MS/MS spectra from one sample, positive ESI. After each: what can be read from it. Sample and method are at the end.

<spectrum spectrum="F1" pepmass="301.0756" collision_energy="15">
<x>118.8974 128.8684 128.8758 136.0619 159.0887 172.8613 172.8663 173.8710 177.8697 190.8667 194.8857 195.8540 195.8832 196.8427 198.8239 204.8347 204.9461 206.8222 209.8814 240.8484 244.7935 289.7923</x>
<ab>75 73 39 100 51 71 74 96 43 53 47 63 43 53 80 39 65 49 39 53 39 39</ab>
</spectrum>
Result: Ion formula probably C18H15NaOP+. This ion alone may not settle the call. Some main peaks are unassigned, so the spectrum may be mixed. Eluted at 16.9 min.

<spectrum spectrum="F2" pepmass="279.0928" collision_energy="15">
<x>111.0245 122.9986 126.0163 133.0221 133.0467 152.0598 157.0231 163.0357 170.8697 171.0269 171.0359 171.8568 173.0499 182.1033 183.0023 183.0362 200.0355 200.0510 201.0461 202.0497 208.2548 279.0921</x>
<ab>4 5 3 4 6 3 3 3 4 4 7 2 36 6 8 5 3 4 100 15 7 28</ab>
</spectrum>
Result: Losses from the precursor: C6H6 to 201.0461. Ion C18H16OP+, likely [M+H]+ of C18H15OP; structure open. Class: Benzene and substituted derivatives. A better scan would help confirm this. Eluted at 17.0 min.
Ranked candidates for C18H15OP [M+H]+: 0.10 Triphenylphosphine oxide, O=P(c1ccccc1)(c1ccccc1)c1ccccc1; 0.90 other

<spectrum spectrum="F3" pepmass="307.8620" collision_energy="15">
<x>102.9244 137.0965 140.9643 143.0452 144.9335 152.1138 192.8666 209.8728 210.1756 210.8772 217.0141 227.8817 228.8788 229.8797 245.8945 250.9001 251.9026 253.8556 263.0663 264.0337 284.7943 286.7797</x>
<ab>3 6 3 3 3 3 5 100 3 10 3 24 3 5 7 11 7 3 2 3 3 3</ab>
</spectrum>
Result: Likely inorganic or metal-containing ion. Eluted at 17.2 min.

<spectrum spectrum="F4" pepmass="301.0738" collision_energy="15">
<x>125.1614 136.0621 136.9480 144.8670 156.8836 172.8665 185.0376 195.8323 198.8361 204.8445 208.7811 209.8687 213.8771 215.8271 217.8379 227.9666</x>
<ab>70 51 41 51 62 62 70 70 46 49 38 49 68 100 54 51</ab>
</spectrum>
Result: Ion formula C18H15NaOP+; adduct and structure open. This ion alone may not settle the call. Some main peaks are unassigned, so the spectrum may be mixed. Eluted at 17.3 min.

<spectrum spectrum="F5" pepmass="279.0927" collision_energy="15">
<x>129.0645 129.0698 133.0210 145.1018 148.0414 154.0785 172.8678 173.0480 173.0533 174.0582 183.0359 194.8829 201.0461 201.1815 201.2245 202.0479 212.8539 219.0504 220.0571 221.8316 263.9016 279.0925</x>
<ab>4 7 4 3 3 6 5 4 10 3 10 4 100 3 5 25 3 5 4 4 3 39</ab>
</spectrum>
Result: Losses from the precursor: C6H6 to 201.0461. [M+H]+ of C18H15OP; best candidate, uncertain: Triphenylphosphine oxide, O=P(c1ccccc1)(c1ccccc1)c1ccccc1. A better scan would help confirm this. Eluted at 17.3 min.
Ranked candidates for C18H15OP [M+H]+: 0.54 Triphenylphosphine oxide, O=P(c1ccccc1)(c1ccccc1)c1ccccc1; 0.46 other

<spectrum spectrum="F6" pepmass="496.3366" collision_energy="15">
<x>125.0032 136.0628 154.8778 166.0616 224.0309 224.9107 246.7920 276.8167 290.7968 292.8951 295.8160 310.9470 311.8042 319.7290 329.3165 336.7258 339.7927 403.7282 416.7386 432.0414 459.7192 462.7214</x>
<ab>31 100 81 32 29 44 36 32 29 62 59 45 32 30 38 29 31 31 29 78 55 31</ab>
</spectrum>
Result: Ion formula probably C24H51NO7P+. Some main peaks are unassigned, so the spectrum may be mixed. The spectrum may be mixed. Eluted at 17.4 min.

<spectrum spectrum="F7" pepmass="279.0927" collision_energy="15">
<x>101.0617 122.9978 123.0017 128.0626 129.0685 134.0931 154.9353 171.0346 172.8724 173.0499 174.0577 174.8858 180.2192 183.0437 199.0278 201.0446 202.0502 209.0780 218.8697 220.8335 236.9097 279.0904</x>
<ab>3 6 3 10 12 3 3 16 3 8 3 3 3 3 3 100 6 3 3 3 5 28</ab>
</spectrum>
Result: [M+H]+ of C18H15OP; best candidate, uncertain: Triphenylphosphine oxide, O=P(c1ccccc1)(c1ccccc1)c1ccccc1. Eluted at 17.6 min.

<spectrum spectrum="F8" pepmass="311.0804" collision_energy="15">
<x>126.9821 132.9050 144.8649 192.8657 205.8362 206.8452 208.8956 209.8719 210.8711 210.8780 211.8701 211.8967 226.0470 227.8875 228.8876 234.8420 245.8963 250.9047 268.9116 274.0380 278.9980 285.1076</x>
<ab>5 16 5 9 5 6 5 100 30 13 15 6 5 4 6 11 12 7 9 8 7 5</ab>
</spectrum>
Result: Ion formula C12H15N4O4S+; adduct and structure open. A better scan would help confirm this. Some main peaks are unassigned, so the spectrum may be mixed. Eluted at 17.9 min.

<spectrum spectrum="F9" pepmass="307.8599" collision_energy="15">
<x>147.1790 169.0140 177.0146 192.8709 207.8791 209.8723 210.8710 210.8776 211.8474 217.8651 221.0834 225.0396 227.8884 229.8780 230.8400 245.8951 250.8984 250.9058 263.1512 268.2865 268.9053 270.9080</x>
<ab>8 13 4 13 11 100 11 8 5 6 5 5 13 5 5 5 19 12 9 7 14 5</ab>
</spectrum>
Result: Likely inorganic or metal-containing ion. A better scan would help confirm this. Eluted at 18.2 min.

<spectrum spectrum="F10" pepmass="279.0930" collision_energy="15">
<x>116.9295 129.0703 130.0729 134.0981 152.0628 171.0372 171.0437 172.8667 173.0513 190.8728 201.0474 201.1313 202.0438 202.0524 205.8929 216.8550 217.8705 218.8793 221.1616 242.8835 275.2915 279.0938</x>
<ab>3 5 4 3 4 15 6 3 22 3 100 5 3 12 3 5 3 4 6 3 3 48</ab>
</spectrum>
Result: Losses from the precursor: C6H6 to 201.0474. [M+H]+ of C18H15OP; best candidate, uncertain: Triphenylphosphine oxide, O=P(c1ccccc1)(c1ccccc1)c1ccccc1. Class: Benzene and substituted derivatives. A better scan would help confirm this. Eluted at 18.3 min.
Ranked candidates for C18H15OP [M+H]+: 0.70 Triphenylphosphine oxide, O=P(c1ccccc1)(c1ccccc1)c1ccccc1; 0.30 other

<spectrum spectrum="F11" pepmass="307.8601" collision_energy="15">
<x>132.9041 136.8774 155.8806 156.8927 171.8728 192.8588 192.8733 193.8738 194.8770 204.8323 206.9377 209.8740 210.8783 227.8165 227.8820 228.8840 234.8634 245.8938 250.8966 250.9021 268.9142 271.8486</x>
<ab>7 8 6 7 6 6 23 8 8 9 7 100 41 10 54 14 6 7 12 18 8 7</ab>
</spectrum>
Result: Likely inorganic or metal-containing ion. A better scan would help confirm this. The spectrum may be mixed. Eluted at 18.5 min.

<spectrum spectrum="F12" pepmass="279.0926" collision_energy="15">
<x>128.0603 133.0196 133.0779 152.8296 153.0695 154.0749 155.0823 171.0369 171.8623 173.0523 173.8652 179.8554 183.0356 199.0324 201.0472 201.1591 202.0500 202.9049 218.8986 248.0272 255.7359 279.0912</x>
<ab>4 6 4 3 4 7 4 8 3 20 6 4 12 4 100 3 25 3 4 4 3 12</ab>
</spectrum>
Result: Losses from the precursor: C6H6 to 201.0472. [M+H]+ of C18H15OP; best candidate, uncertain: Triphenylphosphine oxide, O=P(c1ccccc1)(c1ccccc1)c1ccccc1. Class: Benzene and substituted derivatives. A better scan would help confirm this. Eluted at 18.5 min.
Ranked candidates for C18H15OP [M+H]+: 0.54 Triphenylphosphine oxide, O=P(c1ccccc1)(c1ccccc1)c1ccccc1; 0.46 other

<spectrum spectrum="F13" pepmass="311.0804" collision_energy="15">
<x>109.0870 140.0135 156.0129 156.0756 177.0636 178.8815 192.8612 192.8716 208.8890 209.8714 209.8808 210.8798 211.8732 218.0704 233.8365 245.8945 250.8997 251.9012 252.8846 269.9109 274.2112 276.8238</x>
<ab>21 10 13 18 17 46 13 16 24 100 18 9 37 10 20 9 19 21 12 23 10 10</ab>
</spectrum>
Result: Ion formula probably C12H15N4O4S+. A better scan would help confirm this. Some main peaks are unassigned, so the spectrum may be mixed. Eluted at 18.6 min.

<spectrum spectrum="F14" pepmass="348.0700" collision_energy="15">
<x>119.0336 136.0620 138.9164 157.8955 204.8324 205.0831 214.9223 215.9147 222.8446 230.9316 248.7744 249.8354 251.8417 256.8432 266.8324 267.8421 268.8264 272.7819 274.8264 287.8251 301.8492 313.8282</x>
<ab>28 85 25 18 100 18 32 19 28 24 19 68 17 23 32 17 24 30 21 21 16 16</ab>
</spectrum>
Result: Ion formula probably C10H15N5O7P+. A better scan would help confirm this. Some main peaks are unassigned, so the spectrum may be mixed. The spectrum may be mixed. Eluted at 18.7 min.

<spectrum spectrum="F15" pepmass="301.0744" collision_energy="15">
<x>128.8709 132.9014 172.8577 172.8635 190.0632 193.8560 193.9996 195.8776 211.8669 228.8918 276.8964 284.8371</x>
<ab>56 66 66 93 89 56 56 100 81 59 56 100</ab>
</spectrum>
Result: Ion formula probably C18H15NaOP+. This ion alone may not settle the call. Some main peaks are unassigned, so the spectrum may be mixed. Eluted at 18.8 min.

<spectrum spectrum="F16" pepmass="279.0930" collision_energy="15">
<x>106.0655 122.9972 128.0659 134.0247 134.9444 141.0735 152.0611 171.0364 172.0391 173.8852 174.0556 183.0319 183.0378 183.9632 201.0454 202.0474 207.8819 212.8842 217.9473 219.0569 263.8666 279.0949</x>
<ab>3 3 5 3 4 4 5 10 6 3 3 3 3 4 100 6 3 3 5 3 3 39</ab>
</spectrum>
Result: [M+H]+ of C18H15OP; best candidate, uncertain: Triphenylphosphine oxide, O=P(c1ccccc1)(c1ccccc1)c1ccccc1. Eluted at 18.8 min.
Ranked candidates for C18H15OP [M+H]+: 0.69 Triphenylphosphine oxide, O=P(c1ccccc1)(c1ccccc1)c1ccccc1; 0.31 other

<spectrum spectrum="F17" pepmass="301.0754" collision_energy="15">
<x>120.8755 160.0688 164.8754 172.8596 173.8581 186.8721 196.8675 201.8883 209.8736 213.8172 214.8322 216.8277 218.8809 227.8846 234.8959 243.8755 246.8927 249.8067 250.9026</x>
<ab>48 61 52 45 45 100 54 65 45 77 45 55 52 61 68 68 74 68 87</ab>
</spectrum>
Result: Ion formula probably C18H15NaOP+. This ion alone may not settle the call. Some main peaks are unassigned, so the spectrum may be mixed. Eluted at 19.0 min.

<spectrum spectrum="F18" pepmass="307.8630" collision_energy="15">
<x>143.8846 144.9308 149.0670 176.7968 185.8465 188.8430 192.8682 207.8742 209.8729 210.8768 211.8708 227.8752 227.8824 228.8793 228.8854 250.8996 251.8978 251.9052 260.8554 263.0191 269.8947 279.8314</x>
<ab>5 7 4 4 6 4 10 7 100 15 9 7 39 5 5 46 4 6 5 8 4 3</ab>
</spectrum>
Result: Likely inorganic or metal-containing ion. A better scan would help confirm this. Eluted at 19.0 min.

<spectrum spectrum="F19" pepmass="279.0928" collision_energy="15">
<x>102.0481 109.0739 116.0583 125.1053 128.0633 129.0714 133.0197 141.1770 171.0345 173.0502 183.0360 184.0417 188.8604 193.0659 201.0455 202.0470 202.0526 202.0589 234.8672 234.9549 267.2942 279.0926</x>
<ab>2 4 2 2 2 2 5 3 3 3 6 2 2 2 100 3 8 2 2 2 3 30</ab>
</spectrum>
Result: [M+H]+ of C18H15OP; best candidate, uncertain: Triphenylphosphine oxide, O=P(c1ccccc1)(c1ccccc1)c1ccccc1. Class: Benzene and substituted derivatives. A better scan would help confirm this. Eluted at 19.1 min.
Ranked candidates for C18H15OP [M+H]+: 0.69 Triphenylphosphine oxide, O=P(c1ccccc1)(c1ccccc1)c1ccccc1; 0.31 other

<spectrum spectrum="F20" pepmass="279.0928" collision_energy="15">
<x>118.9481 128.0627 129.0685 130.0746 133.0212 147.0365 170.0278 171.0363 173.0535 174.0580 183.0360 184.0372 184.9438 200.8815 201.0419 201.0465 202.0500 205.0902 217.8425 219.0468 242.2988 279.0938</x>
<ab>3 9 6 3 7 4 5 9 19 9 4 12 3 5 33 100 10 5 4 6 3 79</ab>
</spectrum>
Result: Losses from the precursor: C6H6 to 201.0465. [M+H]+ of C18H15OP; best candidate, uncertain: Triphenylphosphine oxide, O=P(c1ccccc1)(c1ccccc1)c1ccccc1. Class: Benzene and substituted derivatives. A better scan would help confirm this. Eluted at 19.6 min.
Ranked candidates for C18H15OP [M+H]+: 0.67 Triphenylphosphine oxide, O=P(c1ccccc1)(c1ccccc1)c1ccccc1; 0.33 other

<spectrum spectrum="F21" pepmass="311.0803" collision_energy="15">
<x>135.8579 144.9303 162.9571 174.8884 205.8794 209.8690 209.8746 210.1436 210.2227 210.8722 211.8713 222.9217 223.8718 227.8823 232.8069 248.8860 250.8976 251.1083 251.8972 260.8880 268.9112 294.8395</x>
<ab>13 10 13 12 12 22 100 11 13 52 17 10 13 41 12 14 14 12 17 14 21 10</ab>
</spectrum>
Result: Ion formula C12H15N4O4S+; adduct and structure open. A better scan would help confirm this. Some main peaks are unassigned, so the spectrum may be mixed. Eluted at 19.7 min.

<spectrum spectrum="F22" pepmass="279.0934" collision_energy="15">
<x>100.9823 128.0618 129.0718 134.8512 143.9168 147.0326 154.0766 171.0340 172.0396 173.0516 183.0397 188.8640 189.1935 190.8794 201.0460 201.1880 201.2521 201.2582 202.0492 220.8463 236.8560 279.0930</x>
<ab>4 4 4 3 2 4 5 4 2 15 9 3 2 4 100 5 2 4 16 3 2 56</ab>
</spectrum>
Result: [M+H]+ of C18H15OP; best candidate, uncertain: Triphenylphosphine oxide, O=P(c1ccccc1)(c1ccccc1)c1ccccc1. Class: Benzene and substituted derivatives. A better scan would help confirm this. Eluted at 20.0 min.
Ranked candidates for C18H15OP [M+H]+: 0.58 Triphenylphosphine oxide, O=P(c1ccccc1)(c1ccccc1)c1ccccc1; 0.42 other

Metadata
MS platform: Waters SYNAPT G2-S
